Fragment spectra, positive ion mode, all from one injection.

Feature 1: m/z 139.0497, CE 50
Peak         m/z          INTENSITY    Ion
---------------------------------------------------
1            92.1103      49
2            112.0397     45           C5H6NO2+ loss of HCN
3            121.0397     73           C6H5N2O+ loss of H2O
4            139.0505     999          C6H7N2O2+ (precursor)
ID: Ion C6H7N2O2+, likely [M+H]+ of C6H6N2O2; structure open. (p = 0.75) The spectrum may be mixed. Observed at 2.7 min.
Candidates for C6H6N2O2 [M+H]+, with the chance of each: 2-aminonicotinic acid, Nc1ncccc1C(=O)O (24%); something else (76%)

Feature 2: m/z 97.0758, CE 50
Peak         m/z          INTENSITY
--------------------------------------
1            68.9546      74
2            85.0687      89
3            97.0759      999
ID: The ion is C5H9N2+. A better scan would help confirm this. Observed at 2.7 min.

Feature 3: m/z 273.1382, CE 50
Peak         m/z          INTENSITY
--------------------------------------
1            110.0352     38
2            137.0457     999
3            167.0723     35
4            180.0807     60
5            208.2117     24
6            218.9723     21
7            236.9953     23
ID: Best ion formula, uncertain: C19H17N2+. A better scan would help confirm this. Some main peaks are unassigned, so the spectrum may be mixed. The spectrum may be mixed. Observed at 2.7 min.

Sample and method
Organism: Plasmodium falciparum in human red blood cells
MS platform: Thermo Orbitrap Exploris 240
Strain: PfD7-GFP
Time: 12 h
Material: red blood cells
Health: infected
Dose: 41 µM
Sample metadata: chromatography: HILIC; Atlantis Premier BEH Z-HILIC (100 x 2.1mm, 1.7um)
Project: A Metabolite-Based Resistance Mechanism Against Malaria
